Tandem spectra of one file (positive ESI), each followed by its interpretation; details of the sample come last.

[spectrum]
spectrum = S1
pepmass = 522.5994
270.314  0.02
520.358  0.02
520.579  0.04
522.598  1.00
The ion is C36H76N+. This scan alone may not settle the call. RT 11.9 min.

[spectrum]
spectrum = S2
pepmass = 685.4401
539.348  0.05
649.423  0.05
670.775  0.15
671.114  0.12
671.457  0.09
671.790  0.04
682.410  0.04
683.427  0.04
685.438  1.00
Ion formula probably C42H63NaO4P+. Another ion of the same compound would help confirm this. RT 11.9 min.

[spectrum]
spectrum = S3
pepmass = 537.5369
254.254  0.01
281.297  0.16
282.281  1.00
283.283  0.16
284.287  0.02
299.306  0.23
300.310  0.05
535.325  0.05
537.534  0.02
[M+H]+ of C34H68N2O2; a weak lead is N-[2-(hexadecanoylamino)ethyl]hexadecanamide, CCCCCCCCCCCCCCCC(=O)NCCNC(=O)CCCCCCCCCCCCCCC or something close to it. RT 12.0 min.
Annotated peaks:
  m/z 281.297 C18H37N2+
  m/z 282.281 C18H36NO+
  m/z 299.306 C18H39N2O+
  m/z 537.534 precursor
Candidates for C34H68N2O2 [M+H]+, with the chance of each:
  N-[2-(hexadecanoylamino)ethyl]hexadecanamide, CCCCCCCCCCCCCCCC(=O)NCCNC(=O)CCCCCCCCCCCCCCC (0.68)
  none of these (0.32)

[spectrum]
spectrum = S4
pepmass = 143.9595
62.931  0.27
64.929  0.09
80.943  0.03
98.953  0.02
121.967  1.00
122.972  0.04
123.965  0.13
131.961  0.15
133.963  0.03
Reads as inorganic or metal-containing ion. RT 12.0 min.

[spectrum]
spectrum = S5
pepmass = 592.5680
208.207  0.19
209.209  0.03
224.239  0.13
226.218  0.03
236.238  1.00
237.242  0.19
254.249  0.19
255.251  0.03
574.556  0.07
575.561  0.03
A weak lead: Cer 38:2;O2, C38H73NO3, [M+H]+. RT 12.1 min.
Annotated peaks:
  m/z 208.207 C14H26N+
  m/z 224.239 C15H30N+
  m/z 236.238 C16H30N+
  m/z 254.249 C16H32NO+

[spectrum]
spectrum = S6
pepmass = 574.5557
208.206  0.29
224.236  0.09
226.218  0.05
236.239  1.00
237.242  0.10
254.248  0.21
Probably Cer 38:2;O2, C38H73NO3, as [M+H-H2O]+. RT 12.1 min.
Annotated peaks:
  m/z 226.218 C14H28NO+
  m/z 236.239 C16H30N+
  m/z 254.248 C16H32NO+

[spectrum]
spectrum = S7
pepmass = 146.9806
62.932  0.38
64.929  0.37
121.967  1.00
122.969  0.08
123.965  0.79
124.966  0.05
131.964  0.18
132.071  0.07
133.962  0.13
Reads as inorganic or metal-containing ion. RT 12.3 min.

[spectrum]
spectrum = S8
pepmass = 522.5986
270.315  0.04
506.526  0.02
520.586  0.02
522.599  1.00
The ion is C36H76N+. RT 12.4 min.

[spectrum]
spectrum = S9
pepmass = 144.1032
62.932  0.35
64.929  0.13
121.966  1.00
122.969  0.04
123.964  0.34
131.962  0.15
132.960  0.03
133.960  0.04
Reads as inorganic or metal-containing ion. RT 12.9 min.

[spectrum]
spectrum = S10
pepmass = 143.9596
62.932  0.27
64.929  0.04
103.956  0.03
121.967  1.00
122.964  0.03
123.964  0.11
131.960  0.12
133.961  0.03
Reads as inorganic or metal-containing ion. RT 12.9 min.

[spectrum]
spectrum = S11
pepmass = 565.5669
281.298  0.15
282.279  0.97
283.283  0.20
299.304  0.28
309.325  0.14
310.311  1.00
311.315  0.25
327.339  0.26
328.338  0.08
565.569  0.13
The ion is C36H73N2O2+. This scan alone may not settle the call. RT 13.1 min.

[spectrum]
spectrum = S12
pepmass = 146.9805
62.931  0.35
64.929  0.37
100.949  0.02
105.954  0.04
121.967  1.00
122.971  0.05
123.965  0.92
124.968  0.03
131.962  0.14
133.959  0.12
Reads as inorganic or metal-containing ion. RT 13.1 min.

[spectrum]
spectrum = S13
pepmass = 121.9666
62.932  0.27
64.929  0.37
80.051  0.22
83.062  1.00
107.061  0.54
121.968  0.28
Reads as inorganic or metal-containing ion. This scan alone may not settle the call. RT 13.2 min.

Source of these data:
Source given for the study: food metagenome
Mass spectrometer: maXis
Material: squid 19
Method: dilution 5x
Dataset: GFOP - subsets - Qemistree
